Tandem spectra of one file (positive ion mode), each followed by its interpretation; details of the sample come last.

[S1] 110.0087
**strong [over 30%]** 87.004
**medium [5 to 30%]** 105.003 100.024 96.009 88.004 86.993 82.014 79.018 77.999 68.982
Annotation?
Reads as magnesium adduct ion (MgC3H4NO2+). Eluted at 97 s.

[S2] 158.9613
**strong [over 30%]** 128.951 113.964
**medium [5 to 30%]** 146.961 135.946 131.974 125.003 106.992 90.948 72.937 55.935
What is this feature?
Reads as inorganic or metal-containing ion. Eluted at 82 s.

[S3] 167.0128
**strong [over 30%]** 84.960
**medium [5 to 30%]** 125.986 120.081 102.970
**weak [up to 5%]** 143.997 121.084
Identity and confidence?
Reads as calcium adduct ion (CaC5H7N2O2+). Eluted at 84 s.

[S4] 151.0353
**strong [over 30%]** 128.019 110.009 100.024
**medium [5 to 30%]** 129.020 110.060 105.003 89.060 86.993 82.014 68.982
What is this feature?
Reads as magnesium adduct ion (MgC5H7N2O2+). A better scan would help confirm this. Eluted at 61 s.

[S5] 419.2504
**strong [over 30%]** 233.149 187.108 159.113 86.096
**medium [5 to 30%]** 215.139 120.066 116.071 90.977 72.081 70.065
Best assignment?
Likely formula C18H34N4O7 ([M+H]+, ion C18H35N4O7+). A better scan would help confirm this. Eluted at 98 s.
Peak formulas, by exact mass: 233.149: C10H21N2O4+ | 215.139: C10H19N2O3+ | 187.108: C8H15N2O3+ | 159.113: C7H15N2O2+ | 120.066: C4H10NO3+ | 116.071: C5H10NO2+ | 86.096: C5H12N+ | 72.081: C4H10N+ | 70.065: C4H8N+

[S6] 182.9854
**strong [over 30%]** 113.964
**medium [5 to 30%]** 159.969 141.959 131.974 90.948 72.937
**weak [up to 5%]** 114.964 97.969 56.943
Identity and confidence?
Reads as inorganic or metal-containing ion. Eluted at 87 s.

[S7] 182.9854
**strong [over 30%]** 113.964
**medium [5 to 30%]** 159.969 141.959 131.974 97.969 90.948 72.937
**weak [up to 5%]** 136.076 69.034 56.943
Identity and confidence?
Reads as inorganic or metal-containing ion. Eluted at 66 s.

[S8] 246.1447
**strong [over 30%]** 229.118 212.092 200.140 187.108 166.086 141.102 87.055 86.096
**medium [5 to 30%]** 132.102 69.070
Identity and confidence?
Likely formula C10H19N3O4 ([M+H]+, ion C10H20N3O4+). Eluted at 32 s.
Peak formulas, by exact mass: 229.118: C10H17N2O4+ (loss of NH3) | 200.140: C9H18N3O2+ (loss of CH2O2) | 187.108: C8H15N2O3+ (loss of C2H5NO) | 166.086: C9H12NO2+ (loss of CH8N2O2) | 141.102: C7H13N2O+ | 132.102: C6H14NO2+ | 87.055: C3H7N2O+ | 86.096: C5H12N+ | 69.070: C5H9+
Ranked candidates for C10H19N3O4 [M+H]+: Asparaginyl-Isoleucine, CCC(C)C(NC(=O)C(N)CC(N)=O)C(=O)O (0.18) | Asn-Leu, CC(C)CC(NC(=O)C(N)CC(N)=O)C(=O)O (0.04) | other (0.78)

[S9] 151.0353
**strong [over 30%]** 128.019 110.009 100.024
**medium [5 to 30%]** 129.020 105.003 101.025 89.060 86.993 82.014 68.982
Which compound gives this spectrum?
Reads as magnesium adduct ion (MgC5H7N2O2+). Eluted at 107 s.

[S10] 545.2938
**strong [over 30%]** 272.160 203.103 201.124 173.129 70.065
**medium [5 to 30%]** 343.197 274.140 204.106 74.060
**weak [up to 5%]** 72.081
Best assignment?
Likely formula C23H40N6O9 ([M+H]+, ion C23H41N6O9+). Eluted at 41 s.
Peak formulas, by exact mass: 274.140: C11H20N3O5+ | 272.160: C12H22N3O4+ | 203.103: C8H15N2O4+ | 201.124: C9H17N2O3+ | 173.129: C8H17N2O2+ | 74.060: C3H8NO+ | 72.081: C4H10N+ | 70.065: C4H8N+
Ranked candidates for C23H40N6O9 [M+H]+: CC(NC(=O)C(NC(=O)C(N)C(C)O)C(C)C)C(=O)NC(C)C(=O)N1CCCC1C(=O)NC(CO)C(=O)O (0.46) | other (0.54)

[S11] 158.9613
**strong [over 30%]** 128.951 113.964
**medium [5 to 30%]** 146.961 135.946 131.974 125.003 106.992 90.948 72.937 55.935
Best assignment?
Reads as inorganic or metal-containing ion. Eluted at 71 s.

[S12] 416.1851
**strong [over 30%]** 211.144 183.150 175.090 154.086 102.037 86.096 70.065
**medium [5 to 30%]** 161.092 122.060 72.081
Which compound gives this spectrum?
Fragments with one fitting formula: 161.092 C6H13N2O3+, 154.086 C8H12NO2+, 122.060 C7H8NO+, 86.096 C5H12N+, 72.081 C4H10N+, 70.065 C4H8N+. Commonly read as 86.096 (leucine or isoleucine immonium), 70.065 (proline immonium), though other structures fit. Formula candidates: C18H30N3O6S+ (score 0.42, explains 96%). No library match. Eluted at 113 s.

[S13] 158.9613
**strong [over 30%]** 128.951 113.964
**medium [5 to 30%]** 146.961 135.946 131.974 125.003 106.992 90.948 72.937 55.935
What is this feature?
Reads as inorganic or metal-containing ion. Eluted at 94 s.

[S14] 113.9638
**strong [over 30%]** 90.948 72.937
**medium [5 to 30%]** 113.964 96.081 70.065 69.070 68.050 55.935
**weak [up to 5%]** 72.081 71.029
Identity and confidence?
Reads as iron adduct ion (FeC2H4NO+). Eluted at 83 s.

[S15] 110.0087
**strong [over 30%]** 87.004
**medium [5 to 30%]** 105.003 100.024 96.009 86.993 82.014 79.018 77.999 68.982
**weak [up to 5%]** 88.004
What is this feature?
Reads as magnesium adduct ion (MgC3H4NO2+). Eluted at 83 s.

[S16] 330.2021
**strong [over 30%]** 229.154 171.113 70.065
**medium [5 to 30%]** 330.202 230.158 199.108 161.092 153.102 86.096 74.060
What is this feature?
Likely formula C15H27N3O5 ([M+H]+, ion C15H28N3O5+). Eluted at 83 s.
Peak formulas, by exact mass: 330.202: C15H28N3O5+ (precursor) | 229.154: C11H21N2O3+ | 199.108: C9H15N2O3+ | 171.113: C8H15N2O2+ | 161.092: C6H13N2O3+ | 153.102: C8H13N2O+ | 86.096: C5H12N+ | 74.060: C3H8NO+ | 70.065: C4H8N+
Ranked candidates for C15H27N3O5 [M+H]+: Thr-Pro-Ile, CCC(C)C(NC(=O)C1CCCN1C(=O)C(N)C(C)O)C(=O)O (0.27) | Thr-Pro-Leu, CC(C)CC(NC(=O)C1CCCN1C(=O)C(N)C(C)O)C(=O)O (0.15) | other (0.58)

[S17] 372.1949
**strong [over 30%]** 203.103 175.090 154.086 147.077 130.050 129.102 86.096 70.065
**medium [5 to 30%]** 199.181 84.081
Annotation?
Tentative composition C17H30N3O4S+. Eluted at 74 s.
Peak formulas, by exact mass: 203.103: C8H15N2O4+ | 199.181: C11H23N2O+ | 175.090: C7H15N2OS+ | 154.086: C8H12NO2+ | 147.077: C5H11N2O3+ | 130.050: C5H8NO3+ | 129.102: C6H13N2O+ | 86.096: C5H12N+ | 84.081: C5H10N+ | 70.065: C4H8N+

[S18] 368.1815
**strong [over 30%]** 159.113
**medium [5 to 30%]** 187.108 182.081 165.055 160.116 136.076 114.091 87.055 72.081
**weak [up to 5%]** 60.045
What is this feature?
Tentatively Ser-Val-Tyr, CC(C)C(NC(=O)C(N)CO)C(=O)NC(Cc1ccc(O)cc1)C(=O)O or a related isomer (C17H25N3O6, [M+H]+). Eluted at 72 s.
Peak formulas, by exact mass: 187.108: C8H15N2O3+ | 182.081: C9H12NO3+ | 165.055: C9H9O3+ | 159.113: C7H15N2O2+ | 136.076: C8H10NO+ | 114.091: C6H12NO+ | 87.055: C3H7N2O+ | 72.081: C4H10N+ | 60.045: C2H6NO+
Ranked candidates for C17H25N3O6 [M+H]+: Ser-Val-Tyr, CC(C)C(NC(=O)C(N)CO)C(=O)NC(Cc1ccc(O)cc1)C(=O)O (0.32) | Val-Ser-Tyr, CC(C)C(N)C(=O)NC(CO)C(=O)NC(Cc1ccc(O)cc1)C(=O)O (0.09) | other (0.59)

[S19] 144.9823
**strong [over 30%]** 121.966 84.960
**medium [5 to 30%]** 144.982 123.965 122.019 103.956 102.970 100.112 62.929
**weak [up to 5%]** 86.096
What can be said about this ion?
Reads as inorganic or metal-containing ion. Eluted at 95 s.

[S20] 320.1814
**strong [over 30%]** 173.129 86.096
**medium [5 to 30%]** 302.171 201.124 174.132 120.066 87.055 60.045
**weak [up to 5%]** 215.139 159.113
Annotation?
Likely formula C13H25N3O6 ([M+H]+, ion C13H26N3O6+). Eluted at 34 s.
Peak formulas, by exact mass: 302.171: C13H24N3O5+ (loss of H2O) | 215.139: C10H19N2O3+ | 201.124: C9H17N2O3+ | 173.129: C8H17N2O2+ | 159.113: C7H15N2O2+ | 120.066: C4H10NO3+ | 87.055: C3H7N2O+ | 86.096: C5H12N+ | 60.045: C2H6NO+
Ranked candidates for C13H25N3O6 [M+H]+: Ser-Ile-Thr, CCC(C)C(NC(=O)C(N)CO)C(=O)NC(C(=O)O)C(C)O (0.30) | Ser-Leu-Thr, CC(C)CC(NC(=O)C(N)CO)C(=O)NC(C(=O)O)C(C)O (0.07) | other (0.63)

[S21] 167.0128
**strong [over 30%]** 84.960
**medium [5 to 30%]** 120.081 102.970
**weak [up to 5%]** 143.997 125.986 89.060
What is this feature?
Reads as calcium adduct ion (CaC5H7N2O2+). Eluted at 97 s.

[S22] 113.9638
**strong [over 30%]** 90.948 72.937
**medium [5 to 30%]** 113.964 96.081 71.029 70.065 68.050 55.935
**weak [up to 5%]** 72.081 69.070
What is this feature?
Reads as iron adduct ion (FeC2H4NO+). Eluted at 109 s.

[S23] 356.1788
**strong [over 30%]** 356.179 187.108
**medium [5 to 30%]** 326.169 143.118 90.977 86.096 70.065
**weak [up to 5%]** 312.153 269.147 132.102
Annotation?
Tentative composition C14H27N3NaO6+. A better scan would help confirm this. Eluted at 83 s.
Peak formulas, by exact mass: 356.179: C14H27N3NaO6+ (precursor) | 326.169: C13H25N3NaO5+ (loss of CH2O) | 312.153: C12H23N3NaO5+ (loss of C2H4O) | 269.147: C11H22N2NaO4+ (loss of C3H5NO2) | 187.108: C8H15N2O3+ | 143.118: C7H15N2O+ | 132.102: C6H14NO2+ | 86.096: C5H12N+ | 70.065: C4H8N+

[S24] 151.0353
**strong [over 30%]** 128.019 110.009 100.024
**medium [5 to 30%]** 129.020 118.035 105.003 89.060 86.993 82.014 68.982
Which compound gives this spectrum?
Reads as magnesium adduct ion (MgC5H7N2O2+). Eluted at 86 s.

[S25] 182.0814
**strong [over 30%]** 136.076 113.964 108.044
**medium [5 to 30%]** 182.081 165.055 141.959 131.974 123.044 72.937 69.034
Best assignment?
Composition C9H12NO3+; not identified further. Much of the strong signal is not assigned to this ion. Eluted at 39 s.

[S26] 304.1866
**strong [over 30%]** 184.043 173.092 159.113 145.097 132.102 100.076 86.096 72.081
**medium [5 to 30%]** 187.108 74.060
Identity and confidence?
Tentative composition C13H26N3O5+. Eluted at 59 s.
Peak formulas, by exact mass: 187.108: C8H15N2O3+ | 173.092: C7H13N2O3+ | 159.113: C7H15N2O2+ | 145.097: C6H13N2O2+ | 132.102: C6H14NO2+ | 100.076: C5H10NO+ | 86.096: C5H12N+ | 74.060: C3H8NO+ | 72.081: C4H10N+
Ranked candidates for C13H25N3O5 [M+H]+: Thr-Ala-Ile, CCC(C)C(NC(=O)C(C)NC(=O)C(N)C(C)O)C(=O)O (0.06) | Ala-Thr-Ile, CCC(C)C(NC(=O)C(NC(=O)C(C)N)C(C)O)C(=O)O (0.03) | Ala-Thr-Leu, CC(C)CC(NC(=O)C(NC(=O)C(C)N)C(C)O)C(=O)O (0.03) | other (0.88)

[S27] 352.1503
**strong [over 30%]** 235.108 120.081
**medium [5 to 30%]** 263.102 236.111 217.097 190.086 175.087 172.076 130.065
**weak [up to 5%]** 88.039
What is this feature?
Tentatively Asp-Phe-Ala, CC(NC(=O)C(Cc1ccccc1)NC(=O)C(N)CC(=O)O)C(=O)O or a related isomer (C16H21N3O6, [M+H]+). Eluted at 77 s.
Peak formulas, by exact mass: 263.102: C13H15N2O4+ (loss of C3H7NO2) | 235.108: C12H15N2O3+ | 217.097: C12H13N2O2+ | 190.086: C11H12NO2+ | 175.087: C10H11N2O+ | 172.076: C11H10NO+ | 130.065: C9H8N+ | 120.081: C8H10N+ | 88.039: C3H6NO2+
Ranked candidates for C16H21N3O6 [M+H]+: Asp-Phe-Ala, CC(NC(=O)C(Cc1ccccc1)NC(=O)C(N)CC(=O)O)C(=O)O (0.67) | other (0.33)

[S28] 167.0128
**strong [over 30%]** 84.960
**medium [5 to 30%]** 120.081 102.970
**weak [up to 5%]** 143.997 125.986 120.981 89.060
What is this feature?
Reads as calcium adduct ion (CaC5H7N2O2+). Eluted at 110 s.

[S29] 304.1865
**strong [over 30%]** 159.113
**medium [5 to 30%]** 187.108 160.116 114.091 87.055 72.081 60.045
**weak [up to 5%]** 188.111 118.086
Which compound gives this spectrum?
Tentatively Ser-Val-Val, CC(C)C(NC(=O)C(NC(=O)C(N)CO)C(C)C)C(=O)O or a related isomer (C13H25N3O5, [M+H]+). Likely class: Polypeptides. Eluted at 48 s.
Peak formulas, by exact mass: 187.108: C8H15N2O3+ | 159.113: C7H15N2O2+ | 118.086: C5H12NO2+ | 114.091: C6H12NO+ | 87.055: C3H7N2O+ | 72.081: C4H10N+ | 60.045: C2H6NO+
Ranked candidates for C13H25N3O5 [M+H]+: Ser-Val-Val, CC(C)C(NC(=O)C(NC(=O)C(N)CO)C(C)C)C(=O)O (0.66) | other (0.34)

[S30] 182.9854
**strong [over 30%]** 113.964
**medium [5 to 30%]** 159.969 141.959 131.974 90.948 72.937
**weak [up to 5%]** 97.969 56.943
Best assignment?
Reads as inorganic or metal-containing ion. Eluted at 98 s.

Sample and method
Organism: Homo sapiens
Instrument: Q Exactive
Preparation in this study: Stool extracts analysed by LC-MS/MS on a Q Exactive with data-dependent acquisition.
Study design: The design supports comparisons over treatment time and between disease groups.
Material: feces
Clinical group: Crohn's disease
Time: week 0
Project: Untargeted Metabolomics Samples UCSD
